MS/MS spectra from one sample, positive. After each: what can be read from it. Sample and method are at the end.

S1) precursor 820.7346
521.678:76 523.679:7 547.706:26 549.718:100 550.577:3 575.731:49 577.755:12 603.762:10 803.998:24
Composition C51H98NO6+; not identified further. A better scan would help confirm this. tR 70.0 min.

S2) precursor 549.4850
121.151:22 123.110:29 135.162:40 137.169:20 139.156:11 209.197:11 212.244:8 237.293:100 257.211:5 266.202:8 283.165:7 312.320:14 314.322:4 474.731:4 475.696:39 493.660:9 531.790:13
Composition C35H65O4+; not identified further. A better scan would help confirm this. tR 70.0 min.

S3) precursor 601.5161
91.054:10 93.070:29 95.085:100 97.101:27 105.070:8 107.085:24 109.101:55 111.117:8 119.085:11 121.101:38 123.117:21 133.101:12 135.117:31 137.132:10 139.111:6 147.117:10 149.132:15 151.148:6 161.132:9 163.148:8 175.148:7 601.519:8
Ion C39H69O4+, likely [M+H-H2O]+ of C39H70O5; structure open. (p = 0.84). tR 70.1 min.

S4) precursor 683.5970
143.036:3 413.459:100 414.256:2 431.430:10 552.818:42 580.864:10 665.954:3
Best ion formula, uncertain: C42H83O4S+. A better scan would help confirm this. tR 69.8 min.

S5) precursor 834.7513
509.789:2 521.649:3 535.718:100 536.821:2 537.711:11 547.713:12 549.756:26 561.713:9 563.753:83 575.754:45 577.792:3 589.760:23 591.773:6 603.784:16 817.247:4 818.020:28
Best ion formula, uncertain: C52H100NO6+. tR 70.2 min.

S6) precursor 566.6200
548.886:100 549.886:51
Likely inorganic or metal-containing ion. A better scan would help confirm this. (p = 0.78). tR 69.5 min.

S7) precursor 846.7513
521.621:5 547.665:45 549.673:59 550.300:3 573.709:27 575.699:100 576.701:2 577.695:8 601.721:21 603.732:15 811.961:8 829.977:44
Best ion formula, uncertain: C53H100NO6+. tR 70.2 min.

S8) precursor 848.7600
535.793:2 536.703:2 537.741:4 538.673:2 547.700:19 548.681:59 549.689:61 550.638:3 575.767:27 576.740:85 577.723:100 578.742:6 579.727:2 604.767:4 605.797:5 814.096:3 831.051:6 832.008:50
Best ion formula, uncertain: C53H100NO6+. The selected precursor is its M+2 isotope peak. tR 69.9 min.

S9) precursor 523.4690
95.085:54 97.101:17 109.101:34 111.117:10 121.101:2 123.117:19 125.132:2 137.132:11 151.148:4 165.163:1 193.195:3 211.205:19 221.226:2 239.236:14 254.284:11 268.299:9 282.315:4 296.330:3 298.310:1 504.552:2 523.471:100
Peaks explained: 123.117 C9H15+, 109.101 C8H13+, 95.085 C7H11+. Best ion formula, uncertain: C33H63O4+. tR 69.8 min.

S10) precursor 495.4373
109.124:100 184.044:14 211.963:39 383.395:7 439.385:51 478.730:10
Composition C31H59O4+; not identified further. A better scan would help confirm this. tR 69.8 min.

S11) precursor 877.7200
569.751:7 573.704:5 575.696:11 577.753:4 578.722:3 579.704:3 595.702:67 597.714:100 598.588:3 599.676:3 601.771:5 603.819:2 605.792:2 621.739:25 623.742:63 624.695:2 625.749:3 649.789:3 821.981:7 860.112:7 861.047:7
Best ion formula, uncertain: C55H98NaO6+. A better scan would help confirm this. tR 70.2 min.

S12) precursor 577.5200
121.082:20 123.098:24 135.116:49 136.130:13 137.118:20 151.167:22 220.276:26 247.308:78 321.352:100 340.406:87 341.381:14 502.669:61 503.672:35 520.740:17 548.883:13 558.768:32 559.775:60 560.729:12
Composition C37H69O4+; not identified further. A better scan would help confirm this. tR 69.9 min.

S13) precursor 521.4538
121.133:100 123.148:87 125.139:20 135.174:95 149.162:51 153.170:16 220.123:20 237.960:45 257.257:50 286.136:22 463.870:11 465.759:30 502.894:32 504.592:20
Composition C33H61O4+; not identified further. A better scan would help confirm this. tR 69.9 min.

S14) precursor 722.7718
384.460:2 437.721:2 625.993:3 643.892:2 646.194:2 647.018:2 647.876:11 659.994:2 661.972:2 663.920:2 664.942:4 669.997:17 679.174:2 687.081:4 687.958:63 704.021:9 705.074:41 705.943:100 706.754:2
Best ion formula, uncertain: C48H100NO2+. A better scan would help confirm this. Some main peaks are unassigned, so the spectrum may be mixed. tR 70.0 min.

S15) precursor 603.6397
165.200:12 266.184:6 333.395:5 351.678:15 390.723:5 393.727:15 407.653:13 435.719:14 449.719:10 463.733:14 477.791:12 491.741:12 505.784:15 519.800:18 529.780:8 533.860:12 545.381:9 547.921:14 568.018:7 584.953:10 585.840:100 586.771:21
Best ion formula, uncertain: C42H83O+. A better scan would help confirm this. tR 69.5 min.

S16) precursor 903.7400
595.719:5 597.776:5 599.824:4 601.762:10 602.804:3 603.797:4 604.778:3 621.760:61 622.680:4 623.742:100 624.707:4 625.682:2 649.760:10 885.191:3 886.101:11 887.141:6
Composition C57H100NaO6+; not identified further. A better scan would help confirm this. tR 70.3 min.

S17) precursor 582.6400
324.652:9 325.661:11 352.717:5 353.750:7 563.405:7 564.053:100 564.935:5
Likely inorganic or metal-containing ion. A better scan would help confirm this. (p = 0.58). tR 69.4 min.

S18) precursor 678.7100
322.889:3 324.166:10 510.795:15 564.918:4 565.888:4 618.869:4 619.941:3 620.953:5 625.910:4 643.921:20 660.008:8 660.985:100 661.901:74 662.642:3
Best ion formula, uncertain: C45H92NO2+. A better scan would help confirm this. tR 69.5 min.

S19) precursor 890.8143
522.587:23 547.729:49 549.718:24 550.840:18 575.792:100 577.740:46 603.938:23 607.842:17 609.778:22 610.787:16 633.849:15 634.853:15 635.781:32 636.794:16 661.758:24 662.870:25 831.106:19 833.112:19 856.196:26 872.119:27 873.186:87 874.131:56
Best ion formula, uncertain: C56H108NO6+. tR 69.9 min.

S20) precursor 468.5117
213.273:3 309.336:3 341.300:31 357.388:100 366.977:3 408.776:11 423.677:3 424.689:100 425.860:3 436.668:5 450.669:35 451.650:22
Composition C31H66NO+; not identified further. A better scan would help confirm this. tR 70.3 min.

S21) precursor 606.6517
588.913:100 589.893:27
Likely inorganic or metal-containing ion. A better scan would help confirm this. (p = 0.78). tR 70.2 min.

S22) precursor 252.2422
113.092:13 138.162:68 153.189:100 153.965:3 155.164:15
Composition C15H30N3+; not identified further. A better scan would help confirm this. Some main peaks are unassigned, so the spectrum may be mixed. tR 70.2 min.

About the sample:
Organism or sample type: Homo sapiens
Acquired on: LTQ Orbitrap Velos
Sample: material: primary human airway epithelial cells; method: lipidomics LC-MS/MS positive mode, HSS T3 column, LTQ Orbitrap Velos; time: 12 h; treatment: icMERS-CoV infection
Data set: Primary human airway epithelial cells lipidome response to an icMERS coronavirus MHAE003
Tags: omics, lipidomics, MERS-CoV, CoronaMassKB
